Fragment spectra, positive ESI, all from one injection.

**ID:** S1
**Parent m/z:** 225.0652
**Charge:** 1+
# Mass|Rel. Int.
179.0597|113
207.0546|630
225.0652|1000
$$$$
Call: Precursor loses H2O to 207.0546, CH2O2 to 179.0597. Fragments: 207.0546 C13H7N2O+, 179.0597 C12H7N2+. Likely phenazine-1-carboxylic acid, O=C(O)c1cccc2nc3ccccc3nc12 (C13H8N2O2, [M+H]+). Class: Diazanaphthalenes. It comes off at 200 s.
Structure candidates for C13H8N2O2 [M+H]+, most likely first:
phenazine-1-carboxylic acid, O=C(O)c1cccc2nc3ccccc3nc12, p=0.90
not listed, p=0.10

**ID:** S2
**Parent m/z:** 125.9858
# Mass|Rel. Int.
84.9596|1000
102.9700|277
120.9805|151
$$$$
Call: Reads as calcium adduct ion (CaC3H4NO2+). It comes off at 188 s.

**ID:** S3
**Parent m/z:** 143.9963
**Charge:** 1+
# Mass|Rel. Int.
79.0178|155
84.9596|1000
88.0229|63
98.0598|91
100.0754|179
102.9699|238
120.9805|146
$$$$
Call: Reads as calcium adduct ion (CaC3H6NO3+). It comes off at 193 s.

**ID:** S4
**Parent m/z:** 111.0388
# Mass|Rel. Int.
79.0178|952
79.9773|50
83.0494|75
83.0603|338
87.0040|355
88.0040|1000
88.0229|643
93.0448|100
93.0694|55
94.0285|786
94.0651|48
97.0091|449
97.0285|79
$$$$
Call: No confident match or formula. It comes off at 199 s.

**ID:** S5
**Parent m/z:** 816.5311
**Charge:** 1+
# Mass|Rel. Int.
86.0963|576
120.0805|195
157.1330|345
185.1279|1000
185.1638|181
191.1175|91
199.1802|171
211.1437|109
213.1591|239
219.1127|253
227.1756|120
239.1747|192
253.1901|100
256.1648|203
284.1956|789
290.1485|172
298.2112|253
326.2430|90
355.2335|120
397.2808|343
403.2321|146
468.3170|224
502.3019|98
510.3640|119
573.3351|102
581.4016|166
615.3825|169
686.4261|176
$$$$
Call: Main product ions: 284.1956 C14H26N3O3+, 185.1279 C9H17N2O2+, 157.1330 C8H17N2O+, 86.0963 C5H12N+. Ion formula probably C41H70N9O8+. Class: Carboxylic acids and derivatives. It comes off at 189 s.

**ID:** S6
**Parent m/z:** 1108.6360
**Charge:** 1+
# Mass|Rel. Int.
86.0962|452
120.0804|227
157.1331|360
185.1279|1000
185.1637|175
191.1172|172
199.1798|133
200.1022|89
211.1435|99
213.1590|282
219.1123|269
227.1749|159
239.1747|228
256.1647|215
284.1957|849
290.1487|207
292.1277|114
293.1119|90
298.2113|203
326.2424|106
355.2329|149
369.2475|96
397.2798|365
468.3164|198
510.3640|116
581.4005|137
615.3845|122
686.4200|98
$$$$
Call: Fragments with one fitting formula: 157.1331 C8H17N2O+, 120.0804 C8H10N+, 86.0962 C5H12N+. It comes off at 194 s.

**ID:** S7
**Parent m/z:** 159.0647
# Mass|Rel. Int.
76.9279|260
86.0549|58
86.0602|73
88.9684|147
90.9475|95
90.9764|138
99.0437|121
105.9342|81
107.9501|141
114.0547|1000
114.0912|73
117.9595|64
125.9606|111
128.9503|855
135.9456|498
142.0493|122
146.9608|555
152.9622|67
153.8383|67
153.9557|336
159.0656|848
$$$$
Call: Likely inorganic or metal-containing ion. This scan alone may not settle the call. It comes off at 200 s.

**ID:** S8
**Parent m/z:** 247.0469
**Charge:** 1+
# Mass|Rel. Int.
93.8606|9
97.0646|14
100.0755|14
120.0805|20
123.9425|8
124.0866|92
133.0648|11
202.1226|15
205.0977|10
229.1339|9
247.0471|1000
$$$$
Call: The ion is C13H8N2NaO2+. This ion alone may not settle the call. It comes off at 201 s.

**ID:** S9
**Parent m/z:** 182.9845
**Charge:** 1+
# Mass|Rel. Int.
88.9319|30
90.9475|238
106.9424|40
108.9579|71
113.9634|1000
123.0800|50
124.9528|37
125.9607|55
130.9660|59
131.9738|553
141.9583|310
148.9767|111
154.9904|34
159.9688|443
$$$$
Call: Likely inorganic or metal-containing ion. It comes off at 207 s.

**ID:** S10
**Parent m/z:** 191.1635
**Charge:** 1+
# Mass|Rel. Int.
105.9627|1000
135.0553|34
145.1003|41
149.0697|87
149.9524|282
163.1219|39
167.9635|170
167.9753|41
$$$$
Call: The ion is C10H23O3+. This scan alone may not settle the call. It comes off at 196 s.

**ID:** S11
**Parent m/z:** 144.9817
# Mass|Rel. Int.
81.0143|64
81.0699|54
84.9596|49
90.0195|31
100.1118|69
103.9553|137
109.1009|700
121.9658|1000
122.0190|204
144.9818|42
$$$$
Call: Ion formula probably C5H2N2NaS+. Some main peaks are unassigned, so the spectrum may be mixed. It comes off at 186 s.

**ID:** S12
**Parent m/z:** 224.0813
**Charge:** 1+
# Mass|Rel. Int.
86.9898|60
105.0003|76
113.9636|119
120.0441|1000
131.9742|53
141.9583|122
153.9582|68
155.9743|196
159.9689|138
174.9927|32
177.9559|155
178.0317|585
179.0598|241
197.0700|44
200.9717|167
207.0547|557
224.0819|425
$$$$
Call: Precursor loses NH3 to 207.0547, CH3NO to 179.0598. [M+H]+ of C13H9N3O; best candidate, uncertain: phenazine-1-carboxamide, NC(=O)c1cccc2nc3ccccc3nc12. This scan alone may not settle the call. It comes off at 184 s.
Structure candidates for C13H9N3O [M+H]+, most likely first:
phenazine-1-carboxamide, NC(=O)c1cccc2nc3ccccc3nc12, p=0.61
not listed, p=0.39

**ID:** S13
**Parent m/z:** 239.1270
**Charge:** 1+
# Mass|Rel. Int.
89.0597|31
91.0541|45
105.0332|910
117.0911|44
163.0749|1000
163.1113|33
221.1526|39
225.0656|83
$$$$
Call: Candidate ion formulas, none certain: C13H19O4+ (score 0.68, explains 79%). If right, neutral C13H18O4, [M+H]+. Assuming C13H19O4+: main product ions: 163.0749 C10H11O2+, 105.0332 C7H5O+, 91.0541 C7H7+. It comes off at 210 s.

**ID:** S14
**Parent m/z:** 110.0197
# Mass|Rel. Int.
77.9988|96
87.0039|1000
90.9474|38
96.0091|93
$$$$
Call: Reads as magnesium adduct ion (MgC2H4N3O+). It comes off at 198 s.

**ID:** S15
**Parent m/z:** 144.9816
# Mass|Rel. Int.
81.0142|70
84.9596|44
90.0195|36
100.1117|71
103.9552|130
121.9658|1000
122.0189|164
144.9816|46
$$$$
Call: Likely inorganic or metal-containing ion. It comes off at 209 s.

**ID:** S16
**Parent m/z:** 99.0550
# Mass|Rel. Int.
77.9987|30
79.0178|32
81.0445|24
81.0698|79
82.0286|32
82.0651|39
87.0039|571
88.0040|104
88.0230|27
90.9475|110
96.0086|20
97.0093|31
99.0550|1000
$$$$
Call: The ion is C4H7N2O+. This scan alone may not settle the call. It comes off at 185 s.

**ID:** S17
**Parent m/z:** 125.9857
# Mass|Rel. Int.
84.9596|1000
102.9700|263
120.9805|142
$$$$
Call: Reads as calcium adduct ion (CaC3H4NO2+). It comes off at 216 s.

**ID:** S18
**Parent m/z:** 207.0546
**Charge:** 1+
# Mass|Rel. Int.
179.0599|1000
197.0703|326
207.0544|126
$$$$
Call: Precursor loses CO to 179.0599. Likely phenazine-1-carboxylic acid, O=C(O)c1cccc2nc3ccccc3nc12 (C13H8N2O2, [M+H-H2O]+). It comes off at 201 s.
Structure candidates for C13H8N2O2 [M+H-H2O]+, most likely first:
phenazine-1-carboxylic acid, O=C(O)c1cccc2nc3ccccc3nc12, p=0.80
not listed, p=0.20

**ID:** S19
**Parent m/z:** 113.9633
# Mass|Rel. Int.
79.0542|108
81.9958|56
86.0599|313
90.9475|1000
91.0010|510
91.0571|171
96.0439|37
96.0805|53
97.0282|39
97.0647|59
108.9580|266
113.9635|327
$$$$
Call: No confident match or formula. It comes off at 195 s.

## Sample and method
Organism or sample type: Homo sapiens
MS platform: Q Exactive
Clinical group: no disease reported
Material: tooth powder
Extract: methanol-water (1:1)
Method: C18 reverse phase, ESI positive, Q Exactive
Data set: phase2 1000 teeth
Tags: Teeth, Stains
